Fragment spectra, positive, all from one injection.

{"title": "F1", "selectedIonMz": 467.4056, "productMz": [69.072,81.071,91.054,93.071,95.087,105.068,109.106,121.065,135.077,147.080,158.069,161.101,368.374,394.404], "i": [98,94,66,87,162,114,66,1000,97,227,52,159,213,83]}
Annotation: Tentative composition C27H56NaO4+. Another ion of the same compound would help confirm this. Observed at 10.3 min.

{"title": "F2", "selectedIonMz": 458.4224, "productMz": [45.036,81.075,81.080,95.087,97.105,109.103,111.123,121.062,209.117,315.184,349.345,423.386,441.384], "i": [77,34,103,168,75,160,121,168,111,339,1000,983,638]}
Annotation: Neutral losses: H2O + NH3 to 423.386. Candidate ion formulas, none certain: C27H56NO4+, score 0.61. Under C27H56NO4+: peaks explained: 423.386 C27H51O3+, 349.345 C24H45O+, 95.087 C7H11+. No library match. Observed at 10.3 min.

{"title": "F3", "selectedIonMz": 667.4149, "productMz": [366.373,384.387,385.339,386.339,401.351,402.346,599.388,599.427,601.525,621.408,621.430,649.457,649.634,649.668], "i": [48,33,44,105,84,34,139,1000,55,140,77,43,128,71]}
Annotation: Neutral losses: CH2O2 to 621.408. Candidate ion formulas, none certain: C35H59N2O10+, score 0.14. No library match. Observed at 10.2 min.

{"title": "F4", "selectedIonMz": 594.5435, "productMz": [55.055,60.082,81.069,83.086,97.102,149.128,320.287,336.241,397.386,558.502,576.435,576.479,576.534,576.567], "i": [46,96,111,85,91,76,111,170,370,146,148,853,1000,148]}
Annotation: Tentative composition C37H72NO4+. Another ion of the same compound would help confirm this. Observed at 10.1 min.

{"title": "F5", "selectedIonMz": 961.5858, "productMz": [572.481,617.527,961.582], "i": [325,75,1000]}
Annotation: Likely the lipid PI 44:9 (C53H85O13P, [M+H]+). This scan alone may not settle the call. Confidence 0.74. Observed at 10.1 min.

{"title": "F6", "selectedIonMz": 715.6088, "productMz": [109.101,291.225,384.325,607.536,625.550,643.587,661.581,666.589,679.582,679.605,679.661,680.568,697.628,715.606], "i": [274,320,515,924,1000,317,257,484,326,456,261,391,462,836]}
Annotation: Neutral losses: H2O + NH3 to 680.568, 3 H2O to 661.581. No confident formula. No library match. Observed at 10.2 min.

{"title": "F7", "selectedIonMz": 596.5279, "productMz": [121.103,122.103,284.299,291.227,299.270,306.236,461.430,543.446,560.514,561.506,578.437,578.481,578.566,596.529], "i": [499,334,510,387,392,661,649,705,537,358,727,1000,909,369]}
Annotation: By mass alone: 121.103 C9H13+. No confident formula. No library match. Observed at 10.1 min.

{"title": "F8", "selectedIonMz": 561.4879, "productMz": [109.102,121.065,123.117,150.126,175.150,264.263,300.263,508.490,526.478,543.486,545.246,561.480], "i": [35,27,25,14,44,18,29,113,178,52,156,1000], "ann": ["C8H13+","C8H9O+","C9H15+","","C13H19+","","","","","","","precursor"]}
Annotation: Tentative composition C34H66NaO4+. Another ion of the same compound would help confirm this. Confidence 0.74. Observed at 10.4 min.

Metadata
Source given for the study: unidentified soil organisms
Instrument: TripleTOF 5600
Study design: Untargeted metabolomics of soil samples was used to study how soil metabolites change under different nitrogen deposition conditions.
Run details: material: soil; method: positive mode, TripleTOF 5600
Project: Nitrogen deposition soil samples
Keywords: untargeted soil metabolomics
